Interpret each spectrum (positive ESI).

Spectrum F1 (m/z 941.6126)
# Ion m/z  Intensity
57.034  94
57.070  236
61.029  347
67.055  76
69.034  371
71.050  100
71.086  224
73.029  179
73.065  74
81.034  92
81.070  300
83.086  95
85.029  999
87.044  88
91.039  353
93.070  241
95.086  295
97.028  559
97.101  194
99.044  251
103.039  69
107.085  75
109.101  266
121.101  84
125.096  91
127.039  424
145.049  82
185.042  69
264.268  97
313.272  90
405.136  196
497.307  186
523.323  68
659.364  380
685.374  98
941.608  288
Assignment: Small ions: 109.101 C8H13+, 107.085 C8H11+, 103.039 C4H7O3+, 97.101 C7H13+, 95.086 C7H11+, 93.070 C7H9+, 91.039 C3H7O3+, 87.044 C4H7O2+, 85.029 C4H5O2+, 83.086 C6H11+, 81.070 C6H9+, 81.034 C5H5O+, 73.065 C4H9O+, 73.029 C3H5O2+, 71.086 C5H11+, 71.050 C4H7O+, 69.034 C4H5O+, 67.055 C5H7+, 61.029 C2H5O2+, 57.070 C4H9+, 57.034 C3H5O+. tR 435 s.

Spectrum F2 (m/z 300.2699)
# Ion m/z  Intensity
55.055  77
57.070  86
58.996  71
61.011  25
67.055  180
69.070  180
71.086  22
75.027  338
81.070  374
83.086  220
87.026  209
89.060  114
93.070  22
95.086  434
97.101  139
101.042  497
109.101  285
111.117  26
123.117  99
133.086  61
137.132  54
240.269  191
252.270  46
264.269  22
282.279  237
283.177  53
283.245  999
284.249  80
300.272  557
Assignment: Likely formula C18H37NS ([M+H]+, ion C18H38NS+). tR 411 s.
Annotated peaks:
  m/z 55.055 C4H7+
  m/z 57.070 C4H9+
  m/z 58.996 C2H3S+
  m/z 67.055 C5H7+
  m/z 69.070 C5H9+
  m/z 75.027 C3H7S+
  m/z 81.070 C6H9+
  m/z 83.086 C6H11+
  m/z 87.026 C4H7S+
  m/z 95.086 C7H11+
  m/z 97.101 C7H13+
  m/z 101.042 C5H9S+ loss of C13H29N
  m/z 109.101 C8H13+ loss of C10H25NS
  m/z 123.117 C9H15+ loss of C9H23NS
  m/z 137.132 C10H17+ loss of C8H21NS
  m/z 240.269 C16H34N+ loss of C2H4S
  m/z 252.270 C17H34N+ loss of CH4S
  m/z 283.245 C18H35S+ loss of NH3
  m/z 300.272 C18H38NS+ precursor

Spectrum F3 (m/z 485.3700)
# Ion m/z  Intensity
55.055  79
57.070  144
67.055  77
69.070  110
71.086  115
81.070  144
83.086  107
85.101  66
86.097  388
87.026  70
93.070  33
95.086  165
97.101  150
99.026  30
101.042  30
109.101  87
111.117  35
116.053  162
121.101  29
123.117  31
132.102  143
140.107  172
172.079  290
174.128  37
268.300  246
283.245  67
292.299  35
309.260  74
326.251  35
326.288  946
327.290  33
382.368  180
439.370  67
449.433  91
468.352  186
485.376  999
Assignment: Small ions: 109.101 C8H13+, 97.101 C7H13+, 95.086 C7H11+, 86.097 C5H12N+, 85.101 C6H13+, 83.086 C6H11+, 81.070 C6H9+, 71.086 C5H11+, 69.070 C5H9+, 67.055 C5H7+, 57.070 C4H9+, 55.055 C4H7+. Often a marker: 86.097 (leucine or isoleucine immonium); isomers are possible. tR 395 s.

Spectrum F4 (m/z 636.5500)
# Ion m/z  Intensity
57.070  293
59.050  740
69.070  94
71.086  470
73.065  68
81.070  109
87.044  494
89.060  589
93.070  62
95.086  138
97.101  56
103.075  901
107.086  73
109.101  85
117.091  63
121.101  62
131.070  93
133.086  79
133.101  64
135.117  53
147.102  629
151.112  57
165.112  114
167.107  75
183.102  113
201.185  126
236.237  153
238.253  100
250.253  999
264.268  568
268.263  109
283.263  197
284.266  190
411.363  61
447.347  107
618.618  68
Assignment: Small ions: 135.117 C10H15+, 109.101 C8H13+, 107.086 C8H11+, 97.101 C7H13+, 95.086 C7H11+, 93.070 C7H9+, 89.060 C4H9O2+, 87.044 C4H7O2+, 81.070 C6H9+, 73.065 C4H9O+, 71.086 C5H11+, 69.070 C5H9+, 59.050 C3H7O+, 57.070 C4H9+. Often a marker: 89.060 (polyethylene glycol unit); isomers are possible. tR 415 s.

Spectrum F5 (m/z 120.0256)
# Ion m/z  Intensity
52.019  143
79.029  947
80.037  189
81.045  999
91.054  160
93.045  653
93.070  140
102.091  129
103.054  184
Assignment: No confident match or formula. tR 394 s.

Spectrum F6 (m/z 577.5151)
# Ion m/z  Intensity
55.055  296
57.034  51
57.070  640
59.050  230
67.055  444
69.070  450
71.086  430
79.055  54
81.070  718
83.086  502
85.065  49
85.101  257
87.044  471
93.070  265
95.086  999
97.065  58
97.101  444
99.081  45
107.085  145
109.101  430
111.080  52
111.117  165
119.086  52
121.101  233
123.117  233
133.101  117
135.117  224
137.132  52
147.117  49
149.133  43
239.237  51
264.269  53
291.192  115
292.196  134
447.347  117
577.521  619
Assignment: Best ion formula, uncertain: C35H70NaO4+. tR 437 s.
Annotated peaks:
  m/z 55.055 C4H7+
  m/z 57.034 C3H5O+
  m/z 57.070 C4H9+
  m/z 59.050 C3H7O+
  m/z 67.055 C5H7+
  m/z 69.070 C5H9+
  m/z 71.086 C5H11+
  m/z 79.055 C6H7+
  m/z 81.070 C6H9+
  m/z 83.086 C6H11+
  m/z 85.065 C5H9O+
  m/z 85.101 C6H13+
  m/z 87.044 C4H7O2+
  m/z 93.070 C7H9+
  m/z 95.086 C7H11+
  m/z 97.065 C6H9O+
  m/z 97.101 C7H13+
  m/z 99.081 C6H11O+
  m/z 107.085 C8H11+
  m/z 109.101 C8H13+
  m/z 111.080 C7H11O+
  m/z 111.117 C8H15+
  m/z 119.086 C9H11+
  m/z 123.117 C9H15+
  m/z 135.117 C10H15+
  m/z 137.132 C10H17+
  m/z 147.117 C11H15+
  m/z 149.133 C11H17+
  m/z 239.237 C16H31O+
  m/z 577.521 C35H70NaO4+ precursor

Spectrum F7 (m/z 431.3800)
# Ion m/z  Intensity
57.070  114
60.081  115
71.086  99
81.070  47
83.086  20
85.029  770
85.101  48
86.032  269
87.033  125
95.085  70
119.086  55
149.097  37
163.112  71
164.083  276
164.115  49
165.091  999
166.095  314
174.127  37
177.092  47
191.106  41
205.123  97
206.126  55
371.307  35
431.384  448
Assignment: Small ions: 163.112 C11H15O+, 119.086 C9H11+, 95.085 C7H11+, 85.029 C4H5O2+, 71.086 C5H11+, 60.081 C3H10N+, 57.070 C4H9+. Often a marker: 85.029 (the acylcarnitine marker); isomers are possible. tR 430 s.

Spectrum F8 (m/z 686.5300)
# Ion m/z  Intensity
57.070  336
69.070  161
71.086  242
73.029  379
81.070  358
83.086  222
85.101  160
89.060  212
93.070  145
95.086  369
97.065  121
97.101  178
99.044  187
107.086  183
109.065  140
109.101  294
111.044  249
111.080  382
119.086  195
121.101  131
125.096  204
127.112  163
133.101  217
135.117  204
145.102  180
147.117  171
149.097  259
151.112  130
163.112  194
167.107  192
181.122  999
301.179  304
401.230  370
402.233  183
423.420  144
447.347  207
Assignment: Small ions: 163.112 C11H15O+, 149.097 C10H13O+, 147.117 C11H15+, 145.102 C11H13+, 135.117 C10H15+, 119.086 C9H11+, 109.101 C8H13+, 107.086 C8H11+, 97.101 C7H13+, 95.086 C7H11+, 93.070 C7H9+, 89.060 C4H9O2+, 85.101 C6H13+, 83.086 C6H11+, 81.070 C6H9+, 73.029 C3H5O2+, 71.086 C5H11+, 69.070 C5H9+, 57.070 C4H9+. Often a marker: 89.060 (polyethylene glycol unit); isomers are possible. tR 396 s.

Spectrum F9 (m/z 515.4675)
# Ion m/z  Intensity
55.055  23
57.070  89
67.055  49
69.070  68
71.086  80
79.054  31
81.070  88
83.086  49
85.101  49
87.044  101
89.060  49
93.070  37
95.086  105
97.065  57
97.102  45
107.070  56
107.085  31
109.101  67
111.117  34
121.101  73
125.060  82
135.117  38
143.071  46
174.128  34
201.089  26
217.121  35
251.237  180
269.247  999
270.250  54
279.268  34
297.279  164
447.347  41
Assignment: Best ion formula, uncertain: C31H63O5+. tR 405 s.
Ranked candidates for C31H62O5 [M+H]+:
  CC(O)CCCCCCCCCCCCCCCCCCCCCC(C)OC1OC(C)C(O)CC1O (in silico): 0.07
  2-[2,2,3,3-tetrakis(2-hydroxyethyl)cyclohenicosyl]ethanol, OCCC1CCCCCCCCCCCCCCCCCCC(CCO)(CCO)C1(CCO)CCO: 0.04
  [3-hydroxy-2,2-bis(hydroxymethyl)propyl] hexacosanoate, CCCCCCCCCCCCCCCCCCCCCCCCCC(=O)OCC(CO)(CO)CO: 0.03
  something else: 0.86
Annotated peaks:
  m/z 57.070 C4H9+
  m/z 67.055 C5H7+
  m/z 69.070 C5H9+
  m/z 71.086 C5H11+
  m/z 81.070 C6H9+
  m/z 83.086 C6H11+
  m/z 85.101 C6H13+
  m/z 87.044 C4H7O2+
  m/z 95.086 C7H11+
  m/z 97.065 C6H9O+
  m/z 97.102 C7H13+
  m/z 107.070 C4H11O3+
  m/z 109.101 C8H13+
  m/z 125.060 C7H9O2+
  m/z 143.071 C7H11O3+
  m/z 251.237 C17H31O+
  m/z 269.247 C17H33O2+
  m/z 297.279 C19H37O2+

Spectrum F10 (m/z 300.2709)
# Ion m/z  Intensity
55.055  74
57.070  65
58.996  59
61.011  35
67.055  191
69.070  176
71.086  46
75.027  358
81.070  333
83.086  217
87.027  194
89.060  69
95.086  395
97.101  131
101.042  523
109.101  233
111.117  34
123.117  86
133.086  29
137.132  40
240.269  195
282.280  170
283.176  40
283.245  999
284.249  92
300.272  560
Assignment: Likely formula C18H37NS ([M+H]+, ion C18H38NS+). tR 378 s.
Annotated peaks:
  m/z 55.055 C4H7+
  m/z 57.070 C4H9+
  m/z 58.996 C2H3S+
  m/z 67.055 C5H7+
  m/z 69.070 C5H9+
  m/z 71.086 C5H11+
  m/z 75.027 C3H7S+
  m/z 81.070 C6H9+
  m/z 83.086 C6H11+
  m/z 87.027 C4H7S+
  m/z 95.086 C7H11+
  m/z 97.101 C7H13+
  m/z 101.042 C5H9S+ loss of C13H29N
  m/z 109.101 C8H13+ loss of C10H25NS
  m/z 123.117 C9H15+ loss of C9H23NS
  m/z 137.132 C10H17+ loss of C8H21NS
  m/z 240.269 C16H34N+ loss of C2H4S
  m/z 283.245 C18H35S+ loss of NH3
  m/z 300.272 C18H38NS+ precursor

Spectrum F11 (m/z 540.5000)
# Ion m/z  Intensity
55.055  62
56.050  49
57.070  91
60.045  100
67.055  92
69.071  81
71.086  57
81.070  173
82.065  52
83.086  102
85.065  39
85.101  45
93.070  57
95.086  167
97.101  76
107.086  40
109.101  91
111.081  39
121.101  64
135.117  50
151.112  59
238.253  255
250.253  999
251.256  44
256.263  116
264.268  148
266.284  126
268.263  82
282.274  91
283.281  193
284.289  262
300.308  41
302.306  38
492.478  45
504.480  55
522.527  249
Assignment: Ion formula C33H66NO4+; adduct and structure open. This scan alone may not settle the call. tR 418 s.
Annotated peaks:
  m/z 55.055 C4H7+
  m/z 56.050 C3H6N+
  m/z 57.070 C4H9+
  m/z 60.045 C2H6NO+
  m/z 67.055 C5H7+
  m/z 69.071 C5H9+
  m/z 71.086 C5H11+
  m/z 81.070 C6H9+
  m/z 82.065 C5H8N+
  m/z 83.086 C6H11+
  m/z 85.101 C6H13+
  m/z 93.070 C7H9+
  m/z 95.086 C7H11+
  m/z 97.101 C7H13+
  m/z 109.101 C8H13+
  m/z 135.117 C10H15+
  m/z 151.112 C10H15O+
  m/z 238.253 C16H32N+
  m/z 250.253 C17H32N+
  m/z 256.263 C16H34NO+
  m/z 264.268 C18H34N+
  m/z 266.284 C18H36N+
  m/z 268.263 C17H34NO+
  m/z 492.478 C32H62NO2+ loss of CH4O2
  m/z 504.480 C33H62NO2+ loss of 2 H2O

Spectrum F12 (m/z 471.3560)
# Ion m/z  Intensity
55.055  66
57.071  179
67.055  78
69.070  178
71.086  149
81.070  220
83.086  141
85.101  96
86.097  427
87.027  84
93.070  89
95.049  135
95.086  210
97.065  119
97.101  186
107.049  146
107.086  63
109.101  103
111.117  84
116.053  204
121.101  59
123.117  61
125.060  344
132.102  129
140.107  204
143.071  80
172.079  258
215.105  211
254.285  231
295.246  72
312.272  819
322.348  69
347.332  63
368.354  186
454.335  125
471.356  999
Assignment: Small ions: 143.071 C7H11O3+, 123.117 C9H15+, 111.117 C8H15+, 109.101 C8H13+, 107.086 C8H11+, 97.101 C7H13+, 95.086 C7H11+, 93.070 C7H9+, 86.097 C5H12N+, 85.101 C6H13+, 83.086 C6H11+, 81.070 C6H9+, 71.086 C5H11+, 69.070 C5H9+, 67.055 C5H7+, 57.071 C4H9+, 55.055 C4H7+. Often a marker: 86.097 (leucine or isoleucine immonium); isomers are possible. tR 371 s.

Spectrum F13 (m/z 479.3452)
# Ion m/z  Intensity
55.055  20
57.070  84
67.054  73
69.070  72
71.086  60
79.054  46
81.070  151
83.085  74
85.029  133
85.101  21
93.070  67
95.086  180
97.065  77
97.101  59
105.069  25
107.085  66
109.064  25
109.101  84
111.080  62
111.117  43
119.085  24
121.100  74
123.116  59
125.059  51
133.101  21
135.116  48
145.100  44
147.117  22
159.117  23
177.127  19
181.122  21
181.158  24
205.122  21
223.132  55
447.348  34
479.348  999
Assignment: Small ions: 159.117 C12H15+, 147.117 C11H15+, 123.116 C9H15+, 119.085 C9H11+, 111.117 C8H15+, 109.101 C8H13+, 107.085 C8H11+, 105.069 C8H9+, 97.101 C7H13+, 97.065 C6H9O+, 95.086 C7H11+, 93.070 C7H9+, 85.101 C6H13+, 85.029 C4H5O2+, 83.085 C6H11+, 81.070 C6H9+, 79.054 C6H7+, 71.086 C5H11+, 69.070 C5H9+, 67.054 C5H7+, 57.070 C4H9+, 55.055 C4H7+. Ranked ion formulas (unconfirmed): C27H47N2O5+ (96% of fragment height). tR 370 s.

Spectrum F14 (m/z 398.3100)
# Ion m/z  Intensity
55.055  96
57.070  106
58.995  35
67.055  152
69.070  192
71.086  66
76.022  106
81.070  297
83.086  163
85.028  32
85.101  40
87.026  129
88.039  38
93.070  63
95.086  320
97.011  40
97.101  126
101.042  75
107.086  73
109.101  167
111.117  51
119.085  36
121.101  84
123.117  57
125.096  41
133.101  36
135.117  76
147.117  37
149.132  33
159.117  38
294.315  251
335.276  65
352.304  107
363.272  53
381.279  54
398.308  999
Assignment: Best ion formula, uncertain: C23H44NO2S+. tR 369 s.
Ranked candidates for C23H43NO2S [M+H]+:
  CCCCCCCCC=CCCCCCCCCCC1NC(C(=O)O)CS1 (in silico): 0.15
  something else: 0.85
Annotated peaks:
  m/z 55.055 C4H7+
  m/z 57.070 C4H9+
  m/z 58.995 C2H3S+
  m/z 67.055 C5H7+
  m/z 69.070 C5H9+
  m/z 71.086 C5H11+
  m/z 76.022 C2H6NS+
  m/z 81.070 C6H9+
  m/z 83.086 C6H11+
  m/z 85.028 C4H5O2+
  m/z 85.101 C6H13+
  m/z 87.026 C4H7S+
  m/z 88.039 C3H6NO2+
  m/z 93.070 C7H9+
  m/z 95.086 C7H11+
  m/z 97.011 C5H5S+
  m/z 97.101 C7H13+
  m/z 101.042 C5H9S+
  m/z 107.086 C8H11+
  m/z 109.101 C8H13+
  m/z 111.117 C8H15+
  m/z 119.085 C9H11+
  m/z 123.117 C9H15+
  m/z 125.096 C8H13O+
  m/z 135.117 C10H15+
  m/z 147.117 C11H15+
  m/z 149.132 C11H17+
  m/z 159.117 C12H15+
  m/z 294.315 C20H40N+ loss of C3H4O2S
  m/z 335.276 C22H39S+ loss of CH5NO2
  m/z 352.304 C22H42NS+ loss of CH2O2
  m/z 363.272 C23H39OS+ loss of H2O + NH3
  m/z 398.308 C23H44NO2S+ precursor

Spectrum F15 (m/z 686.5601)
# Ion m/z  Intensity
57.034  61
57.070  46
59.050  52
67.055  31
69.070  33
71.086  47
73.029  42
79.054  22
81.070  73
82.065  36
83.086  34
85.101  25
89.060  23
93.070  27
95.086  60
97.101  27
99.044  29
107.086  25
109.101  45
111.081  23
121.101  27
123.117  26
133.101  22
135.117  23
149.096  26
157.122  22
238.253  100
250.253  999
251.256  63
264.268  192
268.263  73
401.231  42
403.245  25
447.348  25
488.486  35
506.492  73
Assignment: Tentatively the lipid HexCer 33:1;O2 (C39H75NO8, [M+H]+). tR 389 s.
Annotated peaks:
  m/z 57.034 C3H5O+
  m/z 57.070 C4H9+
  m/z 59.050 C3H7O+
  m/z 71.086 C5H11+
  m/z 73.029 C3H5O2+
  m/z 81.070 C6H9+
  m/z 95.086 C7H11+
  m/z 109.101 C8H13+
  m/z 238.253 C16H32N+
  m/z 250.253 C17H32N+
  m/z 264.268 C18H34N+
  m/z 268.263 C17H34NO+
  m/z 506.492 C33H64NO2+ loss of C6H12O6

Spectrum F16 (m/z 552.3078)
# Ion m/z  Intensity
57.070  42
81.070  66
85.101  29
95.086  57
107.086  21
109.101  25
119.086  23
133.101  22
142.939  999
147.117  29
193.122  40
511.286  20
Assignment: Small ions: 95.086 C7H11+, 81.070 C6H9+. tR 428 s.

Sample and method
Sample origin: Homo sapiens
Acquired on: Q Exactive
Sample: extract: ethanol-water (9:1); method: C18 positive ESI, Q Exactive; clinical group: healthy; material: vagina
Study: Amerindians UrbanizationGradient
MassIVE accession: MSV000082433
